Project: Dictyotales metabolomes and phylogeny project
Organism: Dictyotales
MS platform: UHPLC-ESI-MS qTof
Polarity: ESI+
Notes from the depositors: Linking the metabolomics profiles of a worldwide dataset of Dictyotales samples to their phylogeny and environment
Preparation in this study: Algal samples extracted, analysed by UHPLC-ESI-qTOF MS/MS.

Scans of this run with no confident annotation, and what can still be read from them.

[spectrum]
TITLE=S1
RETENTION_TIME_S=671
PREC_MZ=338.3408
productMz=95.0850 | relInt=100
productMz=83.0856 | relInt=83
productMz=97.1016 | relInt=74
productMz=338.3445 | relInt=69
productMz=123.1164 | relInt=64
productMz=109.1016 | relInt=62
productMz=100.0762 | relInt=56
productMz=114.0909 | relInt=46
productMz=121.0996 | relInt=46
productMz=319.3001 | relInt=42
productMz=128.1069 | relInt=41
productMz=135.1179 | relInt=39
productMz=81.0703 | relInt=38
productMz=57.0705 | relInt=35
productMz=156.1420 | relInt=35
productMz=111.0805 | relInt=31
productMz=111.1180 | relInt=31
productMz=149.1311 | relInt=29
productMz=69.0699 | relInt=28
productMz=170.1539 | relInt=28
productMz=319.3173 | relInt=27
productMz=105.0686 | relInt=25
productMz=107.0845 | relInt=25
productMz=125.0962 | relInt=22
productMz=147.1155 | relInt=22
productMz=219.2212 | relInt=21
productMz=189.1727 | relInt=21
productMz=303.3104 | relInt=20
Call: Tentative formulas, best first: C22H44NO+ 0.86. If right, neutral C22H43NO, [M+H]+. Assuming C22H44NO+: fragment formulas: 170.1539 C10H20NO+, 147.1155 C11H15+, 135.1179 C10H15+, 128.1069 C7H14NO+, 125.0962 C8H13O+, 123.1164 C9H15+, 114.0909 C6H12NO+, 111.1180 C8H15+, 111.0805 C7H11O+, 109.1016 C8H13+, 107.0845 C8H11+, 105.0686 C8H9+, 100.0762 C5H10NO+, 97.1016 C7H13+, 95.0850 C7H11+, 83.0856 C6H11+, 81.0703 C6H9+, 69.0699 C5H9+, 57.0705 C4H9+.

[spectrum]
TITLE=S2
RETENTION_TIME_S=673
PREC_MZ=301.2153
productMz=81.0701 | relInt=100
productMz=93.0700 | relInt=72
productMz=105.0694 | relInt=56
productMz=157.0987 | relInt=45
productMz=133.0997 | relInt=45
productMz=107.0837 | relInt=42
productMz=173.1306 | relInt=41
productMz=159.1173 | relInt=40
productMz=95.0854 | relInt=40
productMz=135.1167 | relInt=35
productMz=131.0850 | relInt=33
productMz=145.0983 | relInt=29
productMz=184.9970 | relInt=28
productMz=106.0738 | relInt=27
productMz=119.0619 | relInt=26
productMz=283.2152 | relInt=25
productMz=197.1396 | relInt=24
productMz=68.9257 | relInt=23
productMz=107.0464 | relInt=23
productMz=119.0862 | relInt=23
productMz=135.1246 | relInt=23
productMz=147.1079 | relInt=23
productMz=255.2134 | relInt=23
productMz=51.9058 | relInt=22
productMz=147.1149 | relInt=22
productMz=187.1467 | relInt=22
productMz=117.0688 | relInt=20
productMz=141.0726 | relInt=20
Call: The ion is C20H29O2+. Much of the strong signal is not assigned to this ion.

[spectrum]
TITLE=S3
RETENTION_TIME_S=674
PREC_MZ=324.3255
productMz=324.3255 | relInt=100 | ann=precursor
productMz=110.0961 | relInt=24 | ann=C7H12N+
productMz=82.0639 | relInt=9 | ann=C5H8N+
productMz=96.0810 | relInt=9 | ann=C6H10N+
productMz=95.0487 | relInt=6 | ann=C6H7O+
productMz=97.0884 | relInt=5
productMz=84.0824 | relInt=5
productMz=81.0698 | relInt=5 | ann=C6H9+
productMz=100.0759 | relInt=5 | ann=C5H10NO+
productMz=83.0857 | relInt=5 | ann=C6H11+
productMz=265.1936 | relInt=5
productMz=95.0859 | relInt=4 | ann=C7H11+
productMz=85.0284 | relInt=4
productMz=282.3240 | relInt=3
productMz=166.1576 | relInt=3 | ann=C11H20N+
productMz=133.1012 | relInt=3 | ann=C10H13+
productMz=98.0946 | relInt=3
productMz=55.0315 | relInt=3
productMz=107.0841 | relInt=3
productMz=105.0642 | relInt=2
productMz=124.1118 | relInt=2 | ann=C8H14N+
productMz=72.0455 | relInt=2 | ann=C3H6NO+
productMz=73.0655 | relInt=2 | ann=C4H9O+
productMz=93.0709 | relInt=2 | ann=C7H9+
productMz=85.0833 | relInt=2
productMz=126.1258 | relInt=2
productMz=91.0534 | relInt=2 | ann=C7H7+
productMz=105.0714 | relInt=2
Call: Tentative composition C21H42NO+.
Structure candidates for C21H41NO [M+H]+, most likely first: N-methoxy-3,7,11,15-tetramethylhexadec-2-en-1-imine, CON=CC=C(C)CCCC(C)CCCC(C)CCCC(C)C 0.10; none of these 0.90

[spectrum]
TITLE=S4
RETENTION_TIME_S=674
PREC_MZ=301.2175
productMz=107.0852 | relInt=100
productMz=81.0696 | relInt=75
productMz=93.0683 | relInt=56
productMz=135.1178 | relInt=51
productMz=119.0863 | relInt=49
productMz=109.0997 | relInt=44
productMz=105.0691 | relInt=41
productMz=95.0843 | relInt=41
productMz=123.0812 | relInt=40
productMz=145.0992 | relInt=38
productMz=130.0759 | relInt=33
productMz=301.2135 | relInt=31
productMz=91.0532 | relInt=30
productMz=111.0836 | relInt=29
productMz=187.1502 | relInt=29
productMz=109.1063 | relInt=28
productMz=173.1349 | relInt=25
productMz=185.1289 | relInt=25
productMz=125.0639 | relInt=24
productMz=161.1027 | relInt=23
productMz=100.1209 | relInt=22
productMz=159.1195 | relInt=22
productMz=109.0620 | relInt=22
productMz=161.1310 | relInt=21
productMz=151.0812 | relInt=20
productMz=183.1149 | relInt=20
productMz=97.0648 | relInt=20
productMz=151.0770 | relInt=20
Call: The ion is C20H29O2+.

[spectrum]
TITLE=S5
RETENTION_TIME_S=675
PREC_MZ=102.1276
productMz=102.1272 | relInt=100 | ann=precursor
productMz=58.0646 | relInt=32 | ann=C3H8N+ loss of C3H8
productMz=74.0962 | relInt=23 | ann=C4H12N+ loss of C2H4
productMz=59.0596 | relInt=11
productMz=72.0817 | relInt=8 | ann=C4H10N+ loss of C2H6
productMz=46.0642 | relInt=6 | ann=C2H8N+ loss of C4H8
productMz=59.9970 | relInt=4
productMz=75.1004 | relInt=2
productMz=60.0637 | relInt=2
productMz=60.0070 | relInt=1
productMz=60.0451 | relInt=1
productMz=61.0499 | relInt=1
productMz=93.9548 | relInt=1
Call: [M+H]+ of C6H15N, probably Triethylamine, CCN(CC)CC. Likely class: Organonitrogen compounds.
Structure candidates for C6H15N [M+H]+, most likely first: Triethylamine, CCN(CC)CC 0.82; none of these 0.18

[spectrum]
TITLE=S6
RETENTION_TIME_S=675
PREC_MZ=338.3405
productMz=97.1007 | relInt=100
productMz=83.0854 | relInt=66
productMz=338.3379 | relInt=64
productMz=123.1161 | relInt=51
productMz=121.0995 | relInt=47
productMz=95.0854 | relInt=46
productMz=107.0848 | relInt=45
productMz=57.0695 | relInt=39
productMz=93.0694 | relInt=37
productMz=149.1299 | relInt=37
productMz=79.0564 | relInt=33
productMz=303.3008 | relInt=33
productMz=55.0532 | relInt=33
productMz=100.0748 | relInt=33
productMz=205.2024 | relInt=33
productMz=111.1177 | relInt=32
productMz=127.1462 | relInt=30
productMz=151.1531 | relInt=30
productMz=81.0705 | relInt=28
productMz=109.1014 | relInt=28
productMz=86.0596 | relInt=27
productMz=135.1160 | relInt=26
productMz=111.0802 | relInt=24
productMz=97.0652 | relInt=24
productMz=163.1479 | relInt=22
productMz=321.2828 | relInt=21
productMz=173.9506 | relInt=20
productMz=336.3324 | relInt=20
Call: Tentative formulas, best first: C22H44NO+ 0.70. If right, neutral C22H43NO, [M+H]+. Assuming C22H44NO+: assigned ions: 163.1479 C12H19+, 135.1160 C10H15+, 123.1161 C9H15+, 111.1177 C8H15+, 111.0802 C7H11O+, 109.1014 C8H13+, 107.0848 C8H11+, 100.0748 C5H10NO+, 97.1007 C7H13+, 97.0652 C6H9O+, 95.0854 C7H11+, 93.0694 C7H9+, 86.0596 C4H8NO+, 83.0854 C6H11+, 81.0705 C6H9+, 57.0695 C4H9+, 55.0532 C4H7+.

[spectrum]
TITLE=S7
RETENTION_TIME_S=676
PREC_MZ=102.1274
productMz=102.1279 | relInt=100 | ann=precursor
productMz=58.0644 | relInt=40 | ann=C3H8N+ loss of C3H8
productMz=74.0965 | relInt=27 | ann=C4H12N+ loss of C2H4
productMz=59.0597 | relInt=18
productMz=46.0650 | relInt=15 | ann=C2H8N+ loss of C4H8
productMz=58.0316 | relInt=6
productMz=72.0812 | relInt=4 | ann=C4H10N+ loss of C2H6
productMz=100.1099 | relInt=3
productMz=59.0683 | relInt=3
productMz=60.0151 | relInt=3
productMz=75.1007 | relInt=2
productMz=60.0432 | relInt=2
productMz=56.9637 | relInt=2
productMz=98.0088 | relInt=2
productMz=100.0733 | relInt=1
productMz=88.0234 | relInt=1
productMz=97.0119 | relInt=1
Call: Tentatively Triethylamine, CCN(CC)CC (C6H15N, [M+H]+). Likely class: Organonitrogen compounds. A better scan would help confirm this.
Structure candidates for C6H15N [M+H]+, most likely first: Triethylamine, CCN(CC)CC 0.61; none of these 0.39

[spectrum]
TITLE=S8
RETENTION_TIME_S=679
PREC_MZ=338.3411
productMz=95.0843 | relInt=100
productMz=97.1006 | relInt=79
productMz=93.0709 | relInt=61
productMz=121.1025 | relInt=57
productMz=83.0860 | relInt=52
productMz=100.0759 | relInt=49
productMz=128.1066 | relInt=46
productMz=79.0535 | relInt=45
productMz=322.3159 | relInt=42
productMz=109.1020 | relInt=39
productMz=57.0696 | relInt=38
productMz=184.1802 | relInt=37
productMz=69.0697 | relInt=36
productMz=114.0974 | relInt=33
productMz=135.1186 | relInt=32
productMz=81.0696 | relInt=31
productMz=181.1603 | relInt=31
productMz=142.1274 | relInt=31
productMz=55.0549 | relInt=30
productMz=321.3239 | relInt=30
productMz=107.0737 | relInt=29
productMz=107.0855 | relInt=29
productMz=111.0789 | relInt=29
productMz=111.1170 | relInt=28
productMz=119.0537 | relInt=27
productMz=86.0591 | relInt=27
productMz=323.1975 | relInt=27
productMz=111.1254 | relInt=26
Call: Tentative formulas, best first: C22H44NO+ 0.72. If right, neutral C22H43NO, [M+H]+. Assuming C22H44NO+: assigned ions: 128.1066 C7H14NO+, 111.1170 C8H15+, 109.1020 C8H13+, 107.0855 C8H11+, 100.0759 C5H10NO+, 97.1006 C7H13+, 95.0843 C7H11+, 93.0709 C7H9+, 86.0591 C4H8NO+, 83.0860 C6H11+, 81.0696 C6H9+, 79.0535 C6H7+, 69.0697 C5H9+, 57.0696 C4H9+, 55.0549 C4H7+.

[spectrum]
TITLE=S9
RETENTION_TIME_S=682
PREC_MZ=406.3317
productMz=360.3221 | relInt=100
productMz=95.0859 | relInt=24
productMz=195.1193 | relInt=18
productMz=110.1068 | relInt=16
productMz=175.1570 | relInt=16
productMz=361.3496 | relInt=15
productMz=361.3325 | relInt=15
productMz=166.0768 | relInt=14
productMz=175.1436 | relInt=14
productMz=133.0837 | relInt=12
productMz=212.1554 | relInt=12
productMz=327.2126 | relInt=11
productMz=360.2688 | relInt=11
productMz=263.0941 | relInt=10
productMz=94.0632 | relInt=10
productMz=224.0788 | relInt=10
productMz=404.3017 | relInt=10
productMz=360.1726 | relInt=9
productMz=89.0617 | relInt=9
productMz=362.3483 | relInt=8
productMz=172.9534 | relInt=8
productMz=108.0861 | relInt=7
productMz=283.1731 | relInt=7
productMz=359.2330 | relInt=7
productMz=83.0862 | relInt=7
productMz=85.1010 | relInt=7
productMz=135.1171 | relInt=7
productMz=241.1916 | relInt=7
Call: By mass alone: 135.1171 C10H15+, 95.0859 C7H11+, 85.1010 C6H13+, 83.0862 C6H11+.

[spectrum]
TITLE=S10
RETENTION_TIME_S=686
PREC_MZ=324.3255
productMz=324.3266 | relInt=100 | ann=precursor
productMz=110.0965 | relInt=20 | ann=C7H12N+
productMz=82.0644 | relInt=8 | ann=C5H8N+
productMz=96.0805 | relInt=7 | ann=C6H10N+
productMz=124.1123 | relInt=5 | ann=C8H14N+
productMz=282.3225 | relInt=5
productMz=57.0712 | relInt=5
productMz=84.0805 | relInt=5 | ann=C5H10N+
productMz=83.0845 | relInt=4 | ann=C6H11+
productMz=55.0539 | relInt=4 | ann=C4H7+
productMz=97.0875 | relInt=4
productMz=95.0840 | relInt=3
productMz=97.1009 | relInt=3 | ann=C7H13+
productMz=81.0689 | relInt=3 | ann=C6H9+
productMz=69.0687 | relInt=3 | ann=C5H9+
productMz=95.0728 | relInt=3
productMz=98.1096 | relInt=3
productMz=124.1218 | relInt=3
productMz=109.1066 | relInt=2
productMz=306.3096 | relInt=2
productMz=93.0701 | relInt=2 | ann=C7H9+
productMz=109.1022 | relInt=2 | ann=C8H13+
productMz=100.0754 | relInt=2 | ann=C5H10NO+
productMz=112.1168 | relInt=2
productMz=167.1520 | relInt=2
productMz=100.0811 | relInt=2
productMz=123.1149 | relInt=2
productMz=121.1000 | relInt=2 | ann=C9H13+
Call: Tentative composition C21H42NO+.

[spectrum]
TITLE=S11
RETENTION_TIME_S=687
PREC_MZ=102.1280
productMz=102.1276 | relInt=100 | ann=precursor
productMz=58.0650 | relInt=43 | ann=C3H8N+ loss of C3H8
productMz=74.0973 | relInt=28 | ann=C4H12N+ loss of C2H4
productMz=46.0646 | relInt=20 | ann=C2H8N+ loss of C4H8
productMz=59.0597 | relInt=13
productMz=72.0806 | relInt=11 | ann=C4H10N+ loss of C2H6
productMz=53.0120 | relInt=2
productMz=75.0996 | relInt=2
productMz=45.0449 | relInt=2
productMz=98.0103 | relInt=2
productMz=100.0744 | relInt=2
productMz=59.0434 | relInt=2
productMz=46.9965 | relInt=2
productMz=72.0462 | relInt=2
productMz=58.0231 | relInt=1
productMz=79.0176 | relInt=1
productMz=55.0558 | relInt=1
productMz=52.0757 | relInt=1
Call: [M+H]+ of C6H15N, probably Triethylamine, CCN(CC)CC. Likely class: Organonitrogen compounds.
Structure candidates for C6H15N [M+H]+, most likely first: Triethylamine, CCN(CC)CC 0.82; none of these 0.18

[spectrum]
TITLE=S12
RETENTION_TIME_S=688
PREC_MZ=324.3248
productMz=324.3253 | relInt=100 | ann=precursor
productMz=110.0962 | relInt=31 | ann=C7H12N+
productMz=96.0802 | relInt=13 | ann=C6H10N+
productMz=83.0864 | relInt=12 | ann=C6H11+
productMz=97.0883 | relInt=9
productMz=97.1012 | relInt=9 | ann=C7H13+
productMz=55.0545 | relInt=8 | ann=C4H7+
productMz=100.0758 | relInt=8 | ann=C5H10NO+
productMz=69.0705 | relInt=7 | ann=C5H9+
productMz=82.0649 | relInt=6 | ann=C5H8N+
productMz=95.0835 | relInt=5
productMz=45.0588 | relInt=5
productMz=84.0799 | relInt=5 | ann=C5H10N+
productMz=111.0999 | relInt=5
productMz=60.0436 | relInt=5 | ann=C2H6NO+
productMz=95.0717 | relInt=4
productMz=62.0593 | relInt=4 | ann=C2H8NO+
productMz=109.1004 | relInt=4 | ann=C8H13+
productMz=81.0700 | relInt=4 | ann=C6H9+
productMz=85.1015 | relInt=4 | ann=C6H13+
productMz=93.0732 | relInt=3
productMz=147.1535 | relInt=3
productMz=126.1295 | relInt=3
productMz=112.0828 | relInt=3
productMz=124.1180 | relInt=3
productMz=282.3305 | relInt=3
productMz=123.1144 | relInt=3
productMz=111.1161 | relInt=3 | ann=C8H15+
Call: Tentative composition C21H42NO+.

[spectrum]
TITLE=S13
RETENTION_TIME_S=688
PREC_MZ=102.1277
productMz=102.1276 | relInt=100 | ann=precursor
productMz=58.0650 | relInt=35 | ann=C3H8N+ loss of C3H8
productMz=59.0612 | relInt=13
productMz=46.0652 | relInt=7 | ann=C2H8N+ loss of C4H8
productMz=74.0968 | relInt=6 | ann=C4H12N+ loss of C2H4
productMz=46.0609 | relInt=4
productMz=72.0798 | relInt=3 | ann=C4H10N+ loss of C2H6
productMz=59.0679 | relInt=2
productMz=53.0136 | relInt=2
productMz=45.0470 | relInt=1
productMz=47.0691 | relInt=1
productMz=75.0979 | relInt=1
productMz=60.0433 | relInt=1
productMz=74.1062 | relInt=1
productMz=100.0779 | relInt=1
Call: Tentatively Triethylamine, CCN(CC)CC (C6H15N, [M+H]+). The call may need more than this one scan.
Structure candidates for C6H15N [M+H]+, most likely first: Triethylamine, CCN(CC)CC 0.53; none of these 0.47

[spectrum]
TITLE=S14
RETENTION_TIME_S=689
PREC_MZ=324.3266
productMz=324.3280 | relInt=100 | ann=precursor
productMz=110.0960 | relInt=28 | ann=C7H12N+
productMz=82.0647 | relInt=12 | ann=C5H8N+
productMz=62.0594 | relInt=11 | ann=C2H8NO+
productMz=97.0873 | relInt=11
productMz=83.0853 | relInt=10 | ann=C6H11+
productMz=306.3309 | relInt=10
productMz=84.0844 | relInt=9
productMz=55.0533 | relInt=9 | ann=C4H7+
productMz=81.0707 | relInt=8 | ann=C6H9+
productMz=98.0648 | relInt=8
productMz=265.2014 | relInt=8
productMz=96.0811 | relInt=7 | ann=C6H10N+
productMz=53.0419 | relInt=7
productMz=97.1017 | relInt=6 | ann=C7H13+
productMz=105.0707 | relInt=6 | ann=C8H9+
productMz=109.0996 | relInt=6
productMz=124.1225 | relInt=6
productMz=282.3229 | relInt=6
productMz=111.1155 | relInt=5 | ann=C8H15+
productMz=184.2155 | relInt=5
productMz=69.0702 | relInt=4 | ann=C5H9+
productMz=82.0719 | relInt=4
productMz=95.0722 | relInt=4
productMz=100.0751 | relInt=4 | ann=C5H10NO+
productMz=322.3158 | relInt=4
productMz=186.2289 | relInt=4
productMz=322.3266 | relInt=4
Call: Tentative composition C21H42NO+. A better scan would help confirm this.
Structure candidates for C21H41NO [M+H]+, most likely first: N-methoxy-3,7,11,15-tetramethylhexadec-2-en-1-imine, CON=CC=C(C)CCCC(C)CCCC(C)CCCC(C)C 0.11; none of these 0.89

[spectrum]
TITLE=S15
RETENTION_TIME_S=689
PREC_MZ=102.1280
productMz=102.1274 | relInt=100 | ann=precursor
productMz=58.0649 | relInt=46 | ann=C3H8N+ loss of C3H8
productMz=74.0972 | relInt=20 | ann=C4H12N+ loss of C2H4
productMz=59.0601 | relInt=14
productMz=46.0655 | relInt=11 | ann=C2H8N+ loss of C4H8
productMz=72.0802 | relInt=5 | ann=C4H10N+ loss of C2H6
productMz=53.0143 | relInt=4
productMz=95.0096 | relInt=3
productMz=59.0685 | relInt=2
productMz=59.9305 | relInt=2
productMz=88.0254 | relInt=2
productMz=60.0448 | relInt=2
productMz=75.0986 | relInt=2
productMz=100.0741 | relInt=1
productMz=59.0362 | relInt=1
Call: [M+H]+ of C6H15N, probably Triethylamine, CCN(CC)CC. Likely class: Organonitrogen compounds.
Structure candidates for C6H15N [M+H]+, most likely first: Triethylamine, CCN(CC)CC 0.82; none of these 0.18
